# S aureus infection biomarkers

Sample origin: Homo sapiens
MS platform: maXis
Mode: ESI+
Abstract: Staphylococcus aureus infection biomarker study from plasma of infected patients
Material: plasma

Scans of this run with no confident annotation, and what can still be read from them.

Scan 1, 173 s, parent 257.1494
high, above 33% of base peak: 130.0495 [C5H8NO3+]
mid, 8-33%: 84.0468, 129.0621, 147.0780
low, below 8%: 102.0553 [C4H8NO2+], 132.0515, 111.0822, 166.0106, 167.1368, 131.0533, 166.1201, 148.0826, 186.9942, 85.0513, 128.1028
Assignment: Tentative composition C12H21N2O4+. This spectrum alone may not be enough to confirm it.

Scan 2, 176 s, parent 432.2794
high, above 33% of base peak: 133.0851 [C6H13O3+ (*CCOCCOCCO)], 89.0593 [C4H9O2+ (*CCOCCO)]
mid, 8-33%: 177.1115 [C8H17O4+ (*CCOCCOCCOCCO)], 415.2560
low, below 8%: 221.1380 [C10H21O5+ (*CCOCCOCCOCCOCCO)], 371.2310, 134.0823, 234.0478, 239.1504, 233.0668, 283.1675, 222.0865, 309.1902, 416.2398, 265.1667, 293.2210, 321.1221, 118.0025
Assignment: [M+NH4]+ of C18H38O10, probably Nonaethylene glycol, OCCOCCOCCOCCOCCOCCOCCOCCOCCO.
Candidates for C18H38O10 [M+NH4]+, with the chance of each: Nonaethylene glycol, OCCOCCOCCOCCOCCOCCOCCOCCOCCO (0.86); none of these (0.14)

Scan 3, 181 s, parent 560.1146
high, above 33% of base peak: 200.0364
mid, 8-33%: 185.0505, 138.0540 [C7H8NO2+], 201.0388
low, below 8%: 153.0767, 202.0308, 168.0642, 217.0244, 182.0255, 185.0191, 139.0604, 186.0549, 361.0799, 110.0609, 170.0832, 152.0742, 136.0394, 384.0781, 153.9940, 156.0712
Assignment: Tentative composition C22H24F2N3O10S+.

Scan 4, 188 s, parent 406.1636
high, above 33% of base peak: 210.0865 [C9H12N3O3+], 182.0556 [C7H8N3O3+]
mid, 8-33%: 406.1648 [C19H25ClN5O3+ precursor]
low, below 8%: 211.0891, 192.0729, 183.0598, 164.0477, 194.0605
Assignment: Tentative composition C19H25ClN5O3+.

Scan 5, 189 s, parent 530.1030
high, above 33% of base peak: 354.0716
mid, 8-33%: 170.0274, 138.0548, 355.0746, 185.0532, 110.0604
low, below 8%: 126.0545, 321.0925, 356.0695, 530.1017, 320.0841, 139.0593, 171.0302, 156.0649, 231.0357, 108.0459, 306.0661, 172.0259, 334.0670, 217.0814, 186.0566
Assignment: Neutral losses: C6H8O6 to 354.0716. Small ions: 138.0548 C7H8NO2+, 110.0604 C6H8NO+. Formula: undetermined. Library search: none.

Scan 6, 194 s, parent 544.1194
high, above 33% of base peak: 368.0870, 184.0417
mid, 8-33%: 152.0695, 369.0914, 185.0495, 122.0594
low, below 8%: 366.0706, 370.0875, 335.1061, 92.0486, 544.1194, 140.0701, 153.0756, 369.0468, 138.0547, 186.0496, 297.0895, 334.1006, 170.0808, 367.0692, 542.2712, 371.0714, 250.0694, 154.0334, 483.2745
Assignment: Neutral losses: C6H8O6 to 368.0870. Small ions: 92.0486 C6H6N+. Formula: undetermined. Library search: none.

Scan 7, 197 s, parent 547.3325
high, above 33% of base peak: 133.0842 [C6H13O3+], 177.1111 [C8H17O4+]
mid, 8-33%: 89.0598 [C4H9O2+], 178.0305, 221.1370 [C10H21O5+], 134.0877
low, below 8%: 268.0511, 547.3283 [C24H51O13+ precursor], 113.0598 [C6H9O2+], 239.1483 [C10H23O6+], 368.0898, 131.0665, 175.0931, 318.1152, 369.0865, 152.0745, 265.1682, 285.0790, 309.1949, 154.0496, 293.1380, 159.1125, 310.0162
Assignment: [M+H]+ of C24H50O13; best candidate, uncertain: dodecaethylene glycol, OCCOCCOCCOCCOCCOCCOCCOCCOCCOCCOCCOCCO. Likely class: Organooxygen compounds.
Candidates for C24H50O13 [M+H]+, with the chance of each: dodecaethylene glycol, OCCOCCOCCOCCOCCOCCOCCOCCOCCOCCOCCOCCO (0.67); none of these (0.33)

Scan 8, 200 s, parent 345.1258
high, above 33% of base peak: 178.0314 [C9H8NOS+]
mid, 8-33%: 150.0354 [C8H8NS+], 217.0223, 179.0320
low, below 8%: 241.1442, 319.0367, 255.0985, 209.1031
Assignment: Likely formula C18H20N2O3S ([M+H]+, ion C18H21N2O3S+).

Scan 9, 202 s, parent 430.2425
high, above 33% of base peak: 216.1231 [C10H18NO4+]
mid, 8-33%: 159.0647 [C7H11O4+ (*CCOC(=O)CCC(=O)OC)], 123.1149, 102.0916 [C5H12NO+]
low, below 8%: 99.0458, 217.1242, 430.2440 [C21H36NO8+ precursor], 242.1398, 115.0386 [C5H7O3+ (*C(=O)CCC(=O)OC)], 160.0658, 234.0993, 176.0933, 159.0386, 206.0645, 170.0654, 158.0829, 268.0510
Assignment: [M+H]+ of C21H35NO8, probably COC(=O)CCC(=O)OCCN1C(C)(C)CC(OC(=O)CCC(=O)OC)CC1(C)C. Likely class: Carboxylic acids and derivatives.
Candidates for C21H35NO8 [M+H]+, with the chance of each: COC(=O)CCC(=O)OCCN1C(C)(C)CC(OC(=O)CCC(=O)OC)CC1(C)C (0.78); none of these (0.22)

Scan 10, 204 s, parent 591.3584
high, above 33% of base peak: 133.0846 [C6H13O3+ (*CCOCCOCCO)], 177.1114 [C8H17O4+ (*CCOCCOCCOCCO)]
mid, 8-33%: 89.0584 [C4H9O2+ (*CCOCCO)], 227.1035, 89.0396, 221.1338, 129.0989
low, below 8%: 244.0898, 115.0736, 134.0864, 177.0806, 244.1354, 240.1297, 252.0978, 131.0691 [C6H11O3+], 181.0648 [C13H9O+], 227.0714, 116.0545, 232.9597, 87.0436 [C4H7O2+], 132.0809, 165.0595, 293.1490, 429.0851, 429.4392, 101.0708, 199.1107 [C14H15O+], 147.1182
Assignment: [M+H]+ of C26H54O14, probably HO-PEG13-OH, OCCOCCOCCOCCOCCOCCOCCOCCOCCOCCOCCOCCOCCO.
Candidates for C26H54O14 [M+H]+, with the chance of each: HO-PEG13-OH, OCCOCCOCCOCCOCCOCCOCCOCCOCCOCCOCCOCCOCCO (0.81); none of these (0.19)

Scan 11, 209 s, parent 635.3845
high, above 33% of base peak: 133.0851 [C6H13O3+]
mid, 8-33%: 89.0592 [C4H9O2+], 177.1106 [C8H17O4+], 87.0445 [C4H7O2+], 177.0883, 221.1345
low, below 8%: 240.1304, 178.1163, 167.0929, 134.0873, 355.1971, 547.3288 [C24H51O13+ (loss of C4H8O2)], 327.1537, 133.1510, 186.0939
Assignment: [M+H]+ of C28H58O15; best candidate, uncertain: HO-PEG14-OH, OCCOCCOCCOCCOCCOCCOCCOCCOCCOCCOCCOCCOCCOCCO.
Candidates for C28H58O15 [M+H]+, with the chance of each: HO-PEG14-OH, OCCOCCOCCOCCOCCOCCOCCOCCOCCOCCOCCOCCOCCOCCO (0.64); none of these (0.36)

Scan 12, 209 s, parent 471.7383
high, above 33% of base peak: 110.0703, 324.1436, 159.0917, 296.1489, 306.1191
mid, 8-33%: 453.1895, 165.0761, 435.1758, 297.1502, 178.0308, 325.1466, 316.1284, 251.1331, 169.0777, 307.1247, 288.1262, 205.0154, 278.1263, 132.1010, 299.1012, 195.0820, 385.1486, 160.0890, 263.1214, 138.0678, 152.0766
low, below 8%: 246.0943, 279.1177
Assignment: Small ions: 110.0703 C5H8N3+. Possible markers: 110.0703 (histidine immonium). Formula: undetermined. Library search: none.

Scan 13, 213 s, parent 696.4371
high, above 33% of base peak: 133.0854 [C6H13O3+ (*CCOCCOCCO)], 177.1121 [C8H17O4+ (*CCOCCOCCOCCO)]
mid, 8-33%: 89.0596 [C4H9O2+ (*CCOCCO)], 175.0954 [C8H15O4+], 221.1366 [C10H21O5+ (*CCOCCOCCOCCOCCO)], 679.4149
low, below 8%: 309.1884 [C14H29O7+ (*CCOCCOCCOCCOCCOCCOCCO)], 131.0715, 219.1205 [C10H19O5+], 353.2197, 696.4469, 680.4238, 134.0878, 87.0449, 327.2005, 265.1622, 135.0891, 117.0881, 441.2674, 681.4296, 178.1170, 521.0396, 397.2390, 529.3340, 622.0389, 223.1522, 391.0214, 110.0720
Assignment: [M+NH4]+ of C30H62O16, probably HO-PEG15-OH, OCCOCCOCCOCCOCCOCCOCCOCCOCCOCCOCCOCCOCCOCCOCCO.
Candidates for C30H62O16 [M+NH4]+, with the chance of each: HO-PEG15-OH, OCCOCCOCCOCCOCCOCCOCCOCCOCCOCCOCCOCCOCCOCCOCCO (0.70); none of these (0.30)

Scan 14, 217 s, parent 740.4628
high, above 33% of base peak: 133.0853 [C6H13O3+], 177.1106 [C8H17O4+]
mid, 8-33%: 221.1398 [C13H19NO2+•], 89.0587 [C4H9O2+], 723.4413, 740.4610 [C32H70NO17+ precursor], 175.0980, 724.4366
low, below 8%: 178.1137, 134.0935, 239.1572, 223.1485, 183.0777, 327.1917 [C21H27O3+], 117.0894, 226.1235, 131.0648, 591.3044, 725.4614, 112.0801, 265.1623, 311.2127, 267.1803, 309.1865, 86.0575, 679.4104, 725.5024, 159.0999
Assignment: Tentative composition C32H70NO17+.

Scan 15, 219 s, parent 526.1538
high, above 33% of base peak: 281.0890, 224.0624
mid, 8-33%: 127.0654 [C6H8FN2+], 279.0933, 350.1226, 282.0924
low, below 8%: 225.0662, 127.0354, 351.1248, 125.0697, 280.0957, 263.0809, 128.0688, 332.1116, 283.0975, 113.0233
Assignment: Likely formula C22H22F3N5O7 ([M+H]+, ion C22H23F3N5O7+).
Candidates for C22H22F3N5O7 [M+H]+, with the chance of each: CC(c1ncncc1F)C(Cn1cncn1)(OC1OC(C(=O)O)C(O)C(O)C1O)c1ccc(F)cc1F (in silico) (0.18); none of these (0.82)

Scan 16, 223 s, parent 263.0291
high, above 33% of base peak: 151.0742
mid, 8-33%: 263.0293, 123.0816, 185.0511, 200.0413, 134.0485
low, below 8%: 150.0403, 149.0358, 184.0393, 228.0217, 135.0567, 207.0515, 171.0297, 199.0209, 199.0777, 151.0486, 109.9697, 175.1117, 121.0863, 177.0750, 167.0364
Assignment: The ion is C9H9F2N2O3S+. This scan alone may not settle the call. Some main peaks are unassigned, so the spectrum may be mixed.

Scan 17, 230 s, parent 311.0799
high, above 33% of base peak: 156.0765 [C6H10N3O2+ (*Nc1cc(OC)nc(OC)n1)], 108.0437 [C6H6NO+]
mid, 8-33%: 156.0110 [C6H6NO2S+ (*S(=O)(=O)c1ccc(N)cc1)], 173.0589, 245.1040, 154.0610 [C6H8N3O2+ (*Nc1cc(OC)nc(OC)n1)], 92.0492 [C6H6N+ (*c1ccc(N)cc1)], 218.0229 [C6H8N3O4S+ (*S(=O)(=O)Nc1cc(OC)nc(OC)n1)], 311.0807 [C12H15N4O4S+ precursor]
low, below 8%: 157.0797, 155.0675, 141.0528, 230.0802, 127.0496 [C5H7N2O2+], 157.0489, 109.0468, 174.0615, 157.0151, 93.0534, 124.0497, 246.1062, 99.0558, 110.0587, 140.0425, 158.0820, 172.0729
Assignment: [M+H]+ of C12H14N4O4S, probably Sulfadimethoxine, COc1cc(NS(=O)(=O)c2ccc(N)cc2)nc(OC)n1. Likely class: Benzene and substituted derivatives.
Candidates for C12H14N4O4S [M+H]+, with the chance of each: Sulfadimethoxine, COc1cc(NS(=O)(=O)c2ccc(N)cc2)nc(OC)n1 (0.79); sulphamoprine, COc1cc(OC)nc(NS(=O)(=O)c2ccc(N)cc2)n1 (0.09); Sulfadoxine, COc1ncnc(NS(=O)(=O)c2ccc(N)cc2)c1OC (0.05); none of these (0.07)

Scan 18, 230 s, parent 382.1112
high, above 33% of base peak: 224.0631
mid, 8-33%: 138.0544, 127.0350, 225.0670, 200.0374, 155.0305
low, below 8%: 206.0762 [C12H10F2N+], 232.0579, 204.0614, 197.0521, 159.0554, 252.0634, 154.0467, 295.0711, 152.0712, 226.0807, 207.0772, 269.0876, 250.0658, 139.0594, 128.0388, 313.0846, 209.0550, 181.0391, 122.0593, 189.0536, 182.0287
Assignment: Likely formula C16H14F3N5O3 ([M+H]+, ion C16H15F3N5O3+).

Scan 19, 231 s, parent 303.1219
high, above 33% of base peak: 207.0652 [C11H11O4+ (loss of C6H8O)], 159.0440 [C10H7O2+], 177.0547 [C10H9O3+]
mid, 8-33%: 208.0685
low, below 8%: 195.0634 [C10H11O4+], 103.0536 [C8H7+], 178.0590, 160.0478, 179.0701 [C10H11O3+], 91.0532, 209.0699, 131.0480, 215.1107, 135.0816, 223.0578, 285.1158, 219.0657, 221.0841, 193.0519, 175.0757, 149.0566, 275.1305
Assignment: [M+H-H2O]+ of C17H20O6; best candidate, uncertain: mycophenolic acid, COc1c(C)c2c(c(O)c1CC=C(C)CCC(=O)O)C(=O)OC2.
Candidates for C17H20O6 [M+H-H2O]+, with the chance of each: mycophenolic acid, COc1c(C)c2c(c(O)c1CC=C(C)CCC(=O)O)C(=O)OC2 (0.55); COc1c(C)c2c(c(O)c1CC=C(C)CCC(=O)O)CC(=O)O2 (0.03); none of these (0.42)
